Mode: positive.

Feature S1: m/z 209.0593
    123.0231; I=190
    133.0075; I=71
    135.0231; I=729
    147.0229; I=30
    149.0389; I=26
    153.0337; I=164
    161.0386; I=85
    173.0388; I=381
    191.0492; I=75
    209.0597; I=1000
Probably not a sample metabolite as such: calcium adduct ion, CaC8H13N2O2+. A better scan would help confirm this. tR 0.8 min.

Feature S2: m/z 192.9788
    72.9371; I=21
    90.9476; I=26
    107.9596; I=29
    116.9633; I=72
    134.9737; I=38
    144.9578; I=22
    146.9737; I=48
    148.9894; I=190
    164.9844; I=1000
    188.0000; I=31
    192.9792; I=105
Likely inorganic or metal-containing ion. tR 1.0 min.

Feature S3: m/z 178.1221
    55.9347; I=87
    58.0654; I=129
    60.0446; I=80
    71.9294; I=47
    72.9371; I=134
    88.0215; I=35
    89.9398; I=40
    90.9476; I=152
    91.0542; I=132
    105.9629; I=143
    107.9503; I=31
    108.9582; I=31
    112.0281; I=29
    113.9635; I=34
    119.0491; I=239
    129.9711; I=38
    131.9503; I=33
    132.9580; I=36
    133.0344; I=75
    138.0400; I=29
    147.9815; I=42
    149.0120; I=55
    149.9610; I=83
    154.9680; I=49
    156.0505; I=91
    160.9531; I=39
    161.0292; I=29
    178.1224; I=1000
Best ion formula, uncertain: C11H16NO+. tR 1.0 min.

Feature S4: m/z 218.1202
    55.0546; I=18
    56.0498; I=18
    58.0654; I=20
    62.9902; I=36 [CH3OS+]
    70.0651; I=19
    72.0808; I=22
    79.0543; I=59 [C6H7+]
    81.0004; I=868 [CH5O2S+]
    81.0699; I=42 [C6H9+]
    82.0650; I=68 [C5H8N+]
    93.0698; I=205 [C7H9+]
    95.0854; I=54 [C7H11+]
    96.0808; I=45 [C6H10N+]
    116.0702; I=71 [C5H10NO2+]
    121.1011; I=117 [C9H13+ (CH7NO2S lost)]
    131.0014; I=153
    138.1276; I=519 [C9H16N+ (CH4O2S lost)]
    149.0120; I=422
    155.0701; I=45
    167.0226; I=110
    173.0812; I=19
    177.0071; I=310
    195.0174; I=65
    218.1210; I=1000 [C10H20NO2S+ (precursor)]
Best ion formula, uncertain: C10H20NO2S+. tR 1.0 min.
Structure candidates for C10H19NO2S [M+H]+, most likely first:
  9-methylsulfonylnonanenitrile, CS(=O)(=O)CCCCCCCCC#N, p=44%
  not listed, p=56%

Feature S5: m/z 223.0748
    73.0285; I=20
    81.0698; I=25
    89.0594; I=22
    95.0855; I=23
    107.0854; I=51 [C8H11+]
    109.1011; I=41 [C8H13+]
    121.1012; I=39 [C9H13+]
    123.0230; I=136 [C5H8NaS+]
    131.0019; I=113
    133.0078; I=23
    135.0232; I=459 [C6H8NaS+ (C4H8O2 lost)]
    137.0386; I=82 [C6H10NaS+ (C4H6O2 lost)]
    147.0234; I=40 [C7H8NaS+ (C3H8O2 lost)]
    149.0122; I=402
    149.0388; I=696 [C7H10NaS+ (C3H6O2 lost)]
    153.0339; I=179 [C6H10NaOS+ (C4H6O lost)]
    161.0390; I=53 [C8H10NaS+ (C2H6O2 lost)]
    162.0217; I=56
    163.1113; I=25
    164.9846; I=66
    167.0226; I=68
    167.0492; I=301 [C7H12NaOS+ (C3H4O lost)]
    173.0391; I=211
    182.9504; I=141
    205.0383; I=47
    205.0647; I=44 [C10H14NaOS+ (H2O lost)]
    205.1224; I=24
    223.0754; I=1000 [C10H16NaO2S+ (precursor)]
Best ion formula, uncertain: C10H16NaO2S+. Another ion of the same compound would help confirm this. tR 0.9 min.

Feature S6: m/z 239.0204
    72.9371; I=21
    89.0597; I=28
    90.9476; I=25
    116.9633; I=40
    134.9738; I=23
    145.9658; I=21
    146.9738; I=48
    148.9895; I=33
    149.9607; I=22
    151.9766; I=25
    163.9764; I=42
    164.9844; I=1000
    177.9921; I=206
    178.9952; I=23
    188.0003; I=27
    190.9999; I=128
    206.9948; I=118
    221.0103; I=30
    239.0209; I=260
Probably not a sample metabolite as such: iron adduct ion, FeC6H15O6+. tR 0.8 min.

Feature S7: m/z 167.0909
    57.0338; I=915 [C3H5O+]
    59.0494; I=33
    74.0236; I=43
    75.0441; I=1000 [C3H7O2+ (C3H8O3 lost)]
    87.0440; I=104 [C4H7O2+ (C2H8O3 lost)]
    93.0545; I=348 [C3H9O3+ (C3H6O2 lost)]
    101.0597; I=50 [C5H9O2+ (CH6O3 lost)]
    119.0705; I=60 [C5H11O3+ (CH4O2 lost)]
    131.0014; I=27
    131.0702; I=85 [C6H11O3+ (2 H2O lost)]
    149.0809; I=86 [C6H13O4+ (H2O lost)]
    167.0914; I=93 [C6H15O5+ (precursor)]
Likely Diglycerol, OCC(O)COCC(O)CO (C6H14O5, [M+H]+). Likely class: Glycerolipids. tR 0.9 min.
Structure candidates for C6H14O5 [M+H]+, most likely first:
  Diglycerol, OCC(O)COCC(O)CO, p=75%
  not listed, p=25%

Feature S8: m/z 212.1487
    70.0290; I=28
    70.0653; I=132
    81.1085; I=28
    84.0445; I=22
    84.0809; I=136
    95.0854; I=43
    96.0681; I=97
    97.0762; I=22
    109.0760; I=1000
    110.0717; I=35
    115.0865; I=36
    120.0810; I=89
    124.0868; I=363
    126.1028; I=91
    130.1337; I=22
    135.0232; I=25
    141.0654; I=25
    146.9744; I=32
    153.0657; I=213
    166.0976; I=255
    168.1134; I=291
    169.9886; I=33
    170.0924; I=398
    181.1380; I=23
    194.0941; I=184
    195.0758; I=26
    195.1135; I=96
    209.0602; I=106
Low-mass fragments fit 166.0976 C8H12N3O+, 124.0868 C6H10N3+, 109.0760 C6H9N2+, 84.0809 C5H10N+, 70.0653 C4H8N+. No formula scored well. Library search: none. tR 0.7 min.

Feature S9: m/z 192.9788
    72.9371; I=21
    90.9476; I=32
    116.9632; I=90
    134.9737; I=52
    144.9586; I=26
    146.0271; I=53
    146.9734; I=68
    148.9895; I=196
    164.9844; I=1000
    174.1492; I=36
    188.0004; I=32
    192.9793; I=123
Likely inorganic or metal-containing ion. tR 0.8 min.

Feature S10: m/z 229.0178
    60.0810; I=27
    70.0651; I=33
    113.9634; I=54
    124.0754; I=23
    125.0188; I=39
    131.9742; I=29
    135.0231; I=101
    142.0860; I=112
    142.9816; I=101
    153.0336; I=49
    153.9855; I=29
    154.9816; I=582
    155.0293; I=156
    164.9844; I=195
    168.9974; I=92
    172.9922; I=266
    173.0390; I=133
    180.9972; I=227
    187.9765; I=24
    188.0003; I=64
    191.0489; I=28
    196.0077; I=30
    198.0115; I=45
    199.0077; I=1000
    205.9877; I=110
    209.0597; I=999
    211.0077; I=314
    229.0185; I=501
Mass differences fit H2O to 211.0077, CH2O to 199.0077. No formula scored well. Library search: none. tR 1.0 min.

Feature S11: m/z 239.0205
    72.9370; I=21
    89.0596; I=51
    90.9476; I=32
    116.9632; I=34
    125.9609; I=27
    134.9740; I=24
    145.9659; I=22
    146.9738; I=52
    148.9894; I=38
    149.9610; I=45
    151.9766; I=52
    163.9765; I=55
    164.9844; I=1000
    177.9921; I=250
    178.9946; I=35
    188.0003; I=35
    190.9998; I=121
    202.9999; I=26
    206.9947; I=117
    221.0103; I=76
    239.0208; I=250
Probably not a sample metabolite as such: iron adduct ion, FeC6H15O6+. tR 1.0 min.

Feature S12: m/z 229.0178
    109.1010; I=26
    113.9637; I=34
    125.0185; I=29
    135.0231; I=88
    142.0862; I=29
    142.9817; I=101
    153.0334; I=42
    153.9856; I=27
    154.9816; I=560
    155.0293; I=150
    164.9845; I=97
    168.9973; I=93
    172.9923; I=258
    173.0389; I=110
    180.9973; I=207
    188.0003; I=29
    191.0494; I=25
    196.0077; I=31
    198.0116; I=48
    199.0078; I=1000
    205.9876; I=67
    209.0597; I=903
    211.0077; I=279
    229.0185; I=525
Mass differences fit H2O to 211.0077, CH2O to 199.0078. No formula scored well. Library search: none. tR 0.9 min.

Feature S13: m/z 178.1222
    55.9347; I=9
    57.0338; I=11
    58.0654; I=142 [C3H8N+]
    59.0732; I=10
    60.0446; I=28 [C2H6NO+]
    71.9293; I=9
    72.9371; I=24
    88.0215; I=9
    89.9397; I=7
    90.9477; I=21
    91.0542; I=88 [C7H7+ (C4H9NO lost)]
    104.0391; I=11
    105.9629; I=23
    112.0280; I=32
    114.0373; I=10
    119.0491; I=271 [C8H7O+ (C3H9N lost)]
    120.0142; I=18
    132.0113; I=9
    132.1016; I=10
    133.0344; I=15
    135.0677; I=8
    146.9737; I=17
    149.0122; I=9
    149.9608; I=14
    151.9768; I=8
    156.0504; I=15
    164.9846; I=23
    178.1225; I=1000 [C11H16NO+ (precursor)]
C11H16NO+; most likely C11H15NO as [M+H]+. No structure assigned. tR 0.7 min.

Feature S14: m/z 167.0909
    56.0498; I=63
    57.0338; I=953 [C3H5O+]
    59.0494; I=33
    74.0236; I=268
    75.0440; I=1000 [C3H7O2+ (C3H8O3 lost)]
    87.0440; I=136 [C4H7O2+ (C2H8O3 lost)]
    93.0546; I=293 [C3H9O3+ (C3H6O2 lost)]
    101.0597; I=50 [C5H9O2+ (CH6O3 lost)]
    102.0549; I=42
    105.0545; I=26
    107.0853; I=46
    119.0701; I=80 [C5H11O3+ (CH4O2 lost)]
    120.0805; I=22
    131.0012; I=29
    131.0702; I=79 [C6H11O3+ (2 H2O lost)]
    149.0124; I=30
    149.0266; I=56
    149.0808; I=119 [C6H13O4+ (H2O lost)]
    149.0950; I=22
    167.0915; I=89 [C6H15O5+ (precursor)]
Likely Diglycerol, OCC(O)COCC(O)CO (C6H14O5, [M+H]+). Likely class: Glycerolipids. tR 0.8 min.
Structure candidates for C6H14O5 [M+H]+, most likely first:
  Diglycerol, OCC(O)COCC(O)CO, p=75%
  not listed, p=25%

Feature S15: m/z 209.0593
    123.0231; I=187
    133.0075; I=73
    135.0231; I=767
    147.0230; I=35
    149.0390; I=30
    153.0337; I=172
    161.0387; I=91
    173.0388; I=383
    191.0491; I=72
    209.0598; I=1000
Probably not a sample metabolite as such: calcium adduct ion, CaC8H13N2O2+. A better scan would help confirm this. tR 0.9 min.

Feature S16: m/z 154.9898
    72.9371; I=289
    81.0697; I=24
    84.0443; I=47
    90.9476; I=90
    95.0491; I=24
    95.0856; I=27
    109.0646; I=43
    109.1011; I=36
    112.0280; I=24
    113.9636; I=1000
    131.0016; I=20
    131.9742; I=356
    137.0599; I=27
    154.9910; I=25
Likely inorganic or metal-containing ion. tR 1.0 min.

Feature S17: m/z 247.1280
    72.0807; I=168 [C4H10N+]
    84.0445; I=88 [C4H6NO+]
    84.0807; I=583 [C5H10N+]
    86.0963; I=256 [C5H12N+]
    124.9574; I=60
    126.0549; I=45 [C6H8NO2+]
    129.1016; I=82 [C6H13N2O+]
    130.0502; I=113 [C5H8NO3+]
    130.0861; I=192 [C6H12NO2+]
    138.9731; I=29
    147.1133; I=29
    148.0606; I=44 [C5H10NO4+ (C5H9NO lost)]
    149.0120; I=59
    154.9681; I=72
    156.9842; I=129
    172.9786; I=1000
    173.0391; I=42
    183.1129; I=137 [C9H15N2O2+ (CH2O2 + H2O lost)]
    184.0968; I=439 [C9H14NO3+ (CH5NO2 lost)]
    198.9942; I=184
    199.0087; I=49
    201.1229; I=52 [C9H17N2O3+ (CH2O2 lost)]
    205.0382; I=30
    211.0082; I=71
    211.1076; I=96 [C10H15N2O3+ (2 H2O lost)]
    228.1343; I=70
    229.0204; I=226
    247.1285; I=110 [C10H19N2O5+ (precursor)]
C10H19N2O5+; most likely C10H18N2O5 as [M+H]+. No structure assigned. Likely class: Carboxylic acids and derivatives. tR 1.0 min.
Structure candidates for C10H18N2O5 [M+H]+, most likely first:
  6-amino-2-(3-carboxypropanoylamino)hexanoic acid, NCCCCC(NC(=O)CCC(=O)O)C(=O)O, p=7%
  gamma-glutamylvaline, CC(C)C(NC(=O)CCC(N)C(=O)O)C(=O)O, p=6%
  not listed, p=87%

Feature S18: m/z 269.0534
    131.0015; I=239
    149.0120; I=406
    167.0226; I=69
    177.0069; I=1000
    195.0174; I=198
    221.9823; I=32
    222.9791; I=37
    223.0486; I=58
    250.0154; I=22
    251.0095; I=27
Likely metal adduct ion. tR 0.5 min.

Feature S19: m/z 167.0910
    57.0338; I=902 [C3H5O+]
    59.0494; I=45 [C3H7O+]
    75.0440; I=1000 [C3H7O2+ (C3H8O3 lost)]
    87.0441; I=116 [C4H7O2+ (C2H8O3 lost)]
    93.0546; I=275 [C3H9O3+ (C3H6O2 lost)]
    101.0597; I=59 [C5H9O2+ (CH6O3 lost)]
    119.0703; I=76 [C5H11O3+ (CH4O2 lost)]
    131.0702; I=64 [C6H11O3+ (2 H2O lost)]
    149.0809; I=43 [C6H13O4+ (H2O lost)]
    167.0916; I=76 [C6H15O5+ (precursor)]
Likely Diglycerol, OCC(O)COCC(O)CO (C6H14O5, [M+H]+). Likely class: Glycerolipids. tR 0.7 min.
Structure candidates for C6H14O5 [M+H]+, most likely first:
  Diglycerol, OCC(O)COCC(O)CO, p=74%
  not listed, p=26%

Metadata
Sample origin: Ursus thibetanus
Instrument: Q Exactive
Sample metadata: extract: 50% methanol; method: LC-MS/MS, Q Exactive, DDA; material: feces
Study: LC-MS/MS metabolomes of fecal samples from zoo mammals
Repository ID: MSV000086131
